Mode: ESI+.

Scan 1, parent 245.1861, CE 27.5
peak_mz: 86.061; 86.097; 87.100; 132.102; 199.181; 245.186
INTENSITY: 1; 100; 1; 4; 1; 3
label: -; C5H12N+; -; -; -; C12H25N2O3+ (precursor)
Annotation: [M+H]+ of C12H24N2O3; a weak lead is H-Leu-Ile-OH, CCC(C)C(NC(=O)C(N)CC(C)C)C(=O)O or something close to it.
Candidates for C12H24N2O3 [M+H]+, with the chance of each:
- Isoleucylisoleucine, CCC(C)C(N)C(=O)NC(C(=O)O)C(C)CC 6%
- Leucylleucine, CC(C)CC(N)C(=O)NC(CC(C)C)C(=O)O 5%
- H-Leu-Ile-OH, CCC(C)C(NC(=O)C(N)CC(C)C)C(=O)O 5%
- H-Ile-Leu-OH, CCC(C)C(N)C(=O)NC(CC(C)C)C(=O)O 4%
- something else 80%

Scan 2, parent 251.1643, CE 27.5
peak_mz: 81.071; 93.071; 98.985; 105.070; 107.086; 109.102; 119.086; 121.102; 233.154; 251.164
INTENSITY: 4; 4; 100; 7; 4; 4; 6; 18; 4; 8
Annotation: Composition C15H23O3+; not identified further. Much of the strong signal is not assigned to this ion.

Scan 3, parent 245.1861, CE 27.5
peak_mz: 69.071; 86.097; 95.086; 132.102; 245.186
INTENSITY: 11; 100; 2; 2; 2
label: C5H9+; C5H12N+; -; -; C12H25N2O3+ (precursor)
Annotation: [M+H]+ of C12H24N2O3; a weak lead is H-Leu-Ile-OH, CCC(C)C(NC(=O)C(N)CC(C)C)C(=O)O or something close to it. Likely class: Carboxylic acids and derivatives.
Candidates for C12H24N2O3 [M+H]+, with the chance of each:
- Isoleucylisoleucine, CCC(C)C(N)C(=O)NC(C(=O)O)C(C)CC 6%
- Leucylleucine, CC(C)CC(N)C(=O)NC(CC(C)C)C(=O)O 5%
- H-Leu-Ile-OH, CCC(C)C(NC(=O)C(N)CC(C)C)C(=O)O 5%
- H-Ile-Leu-OH, CCC(C)C(N)C(=O)NC(CC(C)C)C(=O)O 4%
- something else 80%

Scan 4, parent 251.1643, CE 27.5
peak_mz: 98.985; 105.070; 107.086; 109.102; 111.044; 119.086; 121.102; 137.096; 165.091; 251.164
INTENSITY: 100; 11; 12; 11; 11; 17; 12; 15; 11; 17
label: -; C8H9+; C8H11+; C8H13+; C6H7O2+; C9H11+; C9H13+; C9H13O+; C10H13O2+ loss of C5H10O; C15H23O3+ (precursor)
Annotation: Composition C15H23O3+; not identified further.

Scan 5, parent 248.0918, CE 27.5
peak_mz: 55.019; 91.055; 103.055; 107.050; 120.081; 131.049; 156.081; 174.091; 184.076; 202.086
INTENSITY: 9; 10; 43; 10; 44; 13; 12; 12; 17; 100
label: C3H3O+; C7H7+; C8H7+; C7H7O+; C8H10N+; C9H7O+; C11H10N+ loss of C2H4O4; C11H12NO+ loss of C2H2O3; C12H10NO+ loss of CH2O2 + H2O; C12H12NO2+ loss of CH2O2
Annotation: Tentatively N-succinyl-phenylalanine, O=C(O)CCC(=O)NC(Cc1ccccc1)C(=O)O (C13H15NO5, [M+H-H2O]+).
Candidates, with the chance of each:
- N-succinyl-phenylalanine, O=C(O)CCC(=O)NC(Cc1ccccc1)C(=O)O as [M+H-H2O]+ 53%
- 2-(2,5-dioxopyrrolidin-1-yl)-3-phenylpropanoic acid, O=C(O)C(Cc1ccccc1)N1C(=O)CCC1=O as [M+H]+ 10%
- something else 37%

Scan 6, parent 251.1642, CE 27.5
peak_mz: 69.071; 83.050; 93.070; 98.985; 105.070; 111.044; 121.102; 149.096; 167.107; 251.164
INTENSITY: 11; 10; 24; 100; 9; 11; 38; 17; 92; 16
label: C5H9+; C5H7O+; C7H9+; -; C8H9+; C6H7O2+; C9H13+; C10H13O+; C10H15O2+ loss of C5H8O; C15H23O3+ (precursor)
Annotation: Likely formula C15H22O3 ([M+H]+, ion C15H23O3+).

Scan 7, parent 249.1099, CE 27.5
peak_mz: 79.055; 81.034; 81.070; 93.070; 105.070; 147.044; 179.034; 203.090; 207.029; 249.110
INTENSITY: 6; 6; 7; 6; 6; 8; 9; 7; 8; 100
label: C6H7+; C5H5O+; C6H9+; C7H9+; C8H9+; C9H7O2+; -; -; -; C12H18NaO4+ (precursor)
Annotation: Best ion formula, uncertain: C12H18NaO4+. The call may need more than this one scan.

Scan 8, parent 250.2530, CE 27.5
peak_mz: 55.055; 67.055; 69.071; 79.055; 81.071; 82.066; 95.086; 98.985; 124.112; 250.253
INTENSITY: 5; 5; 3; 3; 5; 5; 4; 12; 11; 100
label: C4H7+; C5H7+; C5H9+; C6H7+; C6H9+; C5H8N+; C7H11+; -; C8H14N+; C17H32N+ (precursor)
Annotation: Likely formula C17H31N ([M+H]+, ion C17H32N+).

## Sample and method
Source given for the study: Persicaria chinensis
Mass spectrometer: Q Exactive
Title: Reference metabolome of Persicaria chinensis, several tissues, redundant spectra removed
